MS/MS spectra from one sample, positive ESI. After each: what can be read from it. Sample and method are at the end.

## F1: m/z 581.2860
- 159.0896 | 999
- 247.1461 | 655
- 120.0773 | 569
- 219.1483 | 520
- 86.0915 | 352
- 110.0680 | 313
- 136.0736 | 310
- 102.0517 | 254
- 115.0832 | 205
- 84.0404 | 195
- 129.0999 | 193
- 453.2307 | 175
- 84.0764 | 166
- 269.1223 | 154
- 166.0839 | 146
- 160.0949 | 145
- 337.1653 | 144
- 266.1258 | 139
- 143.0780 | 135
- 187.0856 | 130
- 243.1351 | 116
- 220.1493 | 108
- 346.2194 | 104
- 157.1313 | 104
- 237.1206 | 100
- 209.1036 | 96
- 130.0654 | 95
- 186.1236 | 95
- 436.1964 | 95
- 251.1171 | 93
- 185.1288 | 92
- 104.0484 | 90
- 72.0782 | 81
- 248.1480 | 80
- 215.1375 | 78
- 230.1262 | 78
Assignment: Fragments with one fitting formula: 130.0654 C9H8N+. No formula scored well. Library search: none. Retention time: 4.6 min.

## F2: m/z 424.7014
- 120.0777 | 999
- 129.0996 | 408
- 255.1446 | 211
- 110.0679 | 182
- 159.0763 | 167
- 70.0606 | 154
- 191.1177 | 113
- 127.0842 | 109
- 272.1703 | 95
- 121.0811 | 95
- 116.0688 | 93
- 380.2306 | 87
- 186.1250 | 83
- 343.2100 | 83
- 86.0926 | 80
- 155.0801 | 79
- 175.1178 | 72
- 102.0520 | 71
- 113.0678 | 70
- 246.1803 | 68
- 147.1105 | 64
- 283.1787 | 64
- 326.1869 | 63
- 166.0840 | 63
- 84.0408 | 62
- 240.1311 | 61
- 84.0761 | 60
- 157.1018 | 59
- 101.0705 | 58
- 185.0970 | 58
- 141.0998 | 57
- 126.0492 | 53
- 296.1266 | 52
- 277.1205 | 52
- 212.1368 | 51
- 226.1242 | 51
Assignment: Fragments with one fitting formula: 159.0763 C6H11N2O3+, 157.1018 C12H13+, 101.0705 C4H9N2O+. No formula scored well. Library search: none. Retention time: 2.9 min.

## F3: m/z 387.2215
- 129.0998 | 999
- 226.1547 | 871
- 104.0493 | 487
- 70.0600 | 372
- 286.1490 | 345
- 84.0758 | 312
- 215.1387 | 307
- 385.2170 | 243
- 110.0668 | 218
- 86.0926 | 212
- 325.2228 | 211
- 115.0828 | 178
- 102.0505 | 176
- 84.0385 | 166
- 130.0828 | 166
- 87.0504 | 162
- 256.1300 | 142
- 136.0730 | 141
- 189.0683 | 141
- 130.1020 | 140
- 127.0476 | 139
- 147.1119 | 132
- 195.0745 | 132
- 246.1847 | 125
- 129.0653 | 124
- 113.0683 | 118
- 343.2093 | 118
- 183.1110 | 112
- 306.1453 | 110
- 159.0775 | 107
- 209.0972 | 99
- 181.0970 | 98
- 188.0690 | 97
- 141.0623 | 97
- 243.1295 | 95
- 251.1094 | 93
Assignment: Fragments with one fitting formula: 147.1119 C6H15N2O2+, 129.0653 C5H9N2O2+, 104.0493 C7H6N+. No formula scored well. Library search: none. Retention time: 1.6 min.

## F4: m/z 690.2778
- 230.1140 | 999
- 330.1308 | 574
- 231.1178 | 172
- 331.1338 | 131
- 70.0609 | 118
- 215.1029 | 111
- 213.0869 | 88 C9H13N2O4+
- 116.0682 | 61
- 110.0669 | 54
- 385.1773 | 47
- 361.1561 | 46
- 187.1052 | 41
- 427.1776 | 41
- 133.0596 | 40
- 461.1724 | 39
- 129.1016 | 39
- 215.1400 | 37
- 84.0759 | 37
- 301.1273 | 36
- 344.0909 | 35
- 72.0761 | 35
- 201.1168 | 33
- 433.1760 | 32
- 203.1021 | 29
- 231.0568 | 29
- 690.2698 | 28 C27H44N7O12S+ (precursor)
- 200.1343 | 28
- 216.1063 | 28
- 217.0793 | 27
- 347.1877 | 27
- 412.1854 | 27
- 386.1692 | 26
- 136.0734 | 25
- 688.3643 | 25
- 226.1187 | 25
- 558.2253 | 24
Assignment: Likely formula C27H43N7O12S ([M+H]+, ion C27H44N7O12S+). Confidence 0.77. Retention time: 3.1 min.
Structure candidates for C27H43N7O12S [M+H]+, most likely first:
CSCCC(NC(=O)C(CC(=O)O)NC(=O)C(NC(=O)C(N)CC(=O)O)C(C)C)C(=O)N1CCCC1C(=O)NC(CC(N)=O)C(=O)O (in silico) 11%
none of these 89%

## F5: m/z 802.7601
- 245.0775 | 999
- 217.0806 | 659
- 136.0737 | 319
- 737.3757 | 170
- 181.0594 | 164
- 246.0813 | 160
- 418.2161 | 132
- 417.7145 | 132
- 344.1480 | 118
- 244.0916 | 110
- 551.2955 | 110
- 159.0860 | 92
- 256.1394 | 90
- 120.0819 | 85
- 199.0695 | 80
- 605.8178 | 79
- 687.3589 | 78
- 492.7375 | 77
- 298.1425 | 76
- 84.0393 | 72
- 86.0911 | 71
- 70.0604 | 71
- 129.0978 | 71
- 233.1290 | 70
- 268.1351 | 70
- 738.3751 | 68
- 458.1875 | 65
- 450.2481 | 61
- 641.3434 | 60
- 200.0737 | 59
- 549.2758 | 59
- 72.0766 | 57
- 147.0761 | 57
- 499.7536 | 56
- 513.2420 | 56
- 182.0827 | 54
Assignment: Fragments with one fitting formula: 147.0761 C5H11N2O3+. No formula scored well. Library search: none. Retention time: 5.3 min.

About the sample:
Species: Homo sapiens
Mass spectrometer: maXis
This injection: method: Bruker maXis Impact II, C18 reversed-phase LC-MS/MS; clinical group: cystic fibrosis; extract: ethyl acetate and methanol; material: sputum
Data set: Longitudinal CF Sputum Samples
